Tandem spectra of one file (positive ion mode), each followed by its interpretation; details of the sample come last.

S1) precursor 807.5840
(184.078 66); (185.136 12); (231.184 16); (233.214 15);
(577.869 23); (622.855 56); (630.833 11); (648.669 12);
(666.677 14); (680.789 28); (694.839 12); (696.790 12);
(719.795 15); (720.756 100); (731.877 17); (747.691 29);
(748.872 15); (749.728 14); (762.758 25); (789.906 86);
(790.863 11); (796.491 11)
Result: Tentative composition C42H84N2O10P+. Some main peaks are unassigned, so the spectrum may be mixed. Eluted at 51.1 min.

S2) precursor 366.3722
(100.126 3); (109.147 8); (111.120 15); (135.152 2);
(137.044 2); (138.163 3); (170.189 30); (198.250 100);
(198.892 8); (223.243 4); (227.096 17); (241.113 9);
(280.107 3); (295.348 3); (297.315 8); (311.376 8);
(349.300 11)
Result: Tentative composition C24H48NO+. A better scan would help confirm this. Some main peaks are unassigned, so the spectrum may be mixed. Eluted at 51.0 min.

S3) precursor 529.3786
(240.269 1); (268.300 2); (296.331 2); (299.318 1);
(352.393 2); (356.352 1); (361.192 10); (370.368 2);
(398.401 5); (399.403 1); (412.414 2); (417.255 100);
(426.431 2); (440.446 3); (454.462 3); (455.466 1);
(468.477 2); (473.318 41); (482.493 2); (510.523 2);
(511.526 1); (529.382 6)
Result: Ion C33H54O3P+, likely [M+H]+ of C33H53O3P; structure open. Likely class: Benzene and substituted derivatives. Eluted at 51.3 min.
Assigned peaks: 529.382: precursor | 473.318: C29H46O3P+ (C4H8 lost) | 417.255: C25H38O3P+ | 361.192: C21H30O3P+

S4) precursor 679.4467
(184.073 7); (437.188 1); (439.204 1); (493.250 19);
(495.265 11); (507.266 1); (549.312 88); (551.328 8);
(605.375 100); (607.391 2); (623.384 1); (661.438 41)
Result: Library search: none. Candidate ion formulas, none certain: C42H64O5P+ (score 0.29, explains 100%). Losses from the precursor: H2O to 661.438. Eluted at 51.0 min.

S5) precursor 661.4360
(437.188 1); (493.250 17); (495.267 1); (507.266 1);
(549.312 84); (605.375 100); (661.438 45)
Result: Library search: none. Candidate ion formulas, none certain: C42H62O4P+ (score 0.32, explains 100%). Losses from the precursor: C4H8 to 605.375. Eluted at 51.1 min.

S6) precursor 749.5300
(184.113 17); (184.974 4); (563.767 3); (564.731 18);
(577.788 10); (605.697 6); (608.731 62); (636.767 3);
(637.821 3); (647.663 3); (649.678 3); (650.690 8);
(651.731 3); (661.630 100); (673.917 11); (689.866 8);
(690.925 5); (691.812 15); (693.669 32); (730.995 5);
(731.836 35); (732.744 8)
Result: Tentative composition C40H78O10P+. This ion alone may not settle the call. Some main peaks are unassigned, so the spectrum may be mixed. Eluted at 51.1 min.

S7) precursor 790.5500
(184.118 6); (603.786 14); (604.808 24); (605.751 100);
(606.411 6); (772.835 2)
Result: Tentative composition C42H79NO10P+. What was isolated is the M+2 isotope of that ion. Eluted at 51.2 min.

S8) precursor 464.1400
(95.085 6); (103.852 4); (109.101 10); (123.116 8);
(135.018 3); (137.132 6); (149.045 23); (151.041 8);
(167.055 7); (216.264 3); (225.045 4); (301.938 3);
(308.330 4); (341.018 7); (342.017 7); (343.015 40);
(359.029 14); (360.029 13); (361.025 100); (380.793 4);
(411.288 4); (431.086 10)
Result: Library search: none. Formula: undetermined. By mass alone: 137.132 C10H17+, 123.116 C9H15+, 109.101 C8H13+, 95.085 C7H11+. Eluted at 51.2 min.

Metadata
Organism or sample type: Homo sapiens
Acquired on: LTQ Orbitrap Velos
Method: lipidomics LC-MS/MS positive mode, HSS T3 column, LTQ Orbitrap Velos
Treatment: mock infection
Material: primary human airway epithelial cells
Time: 24 h
Study: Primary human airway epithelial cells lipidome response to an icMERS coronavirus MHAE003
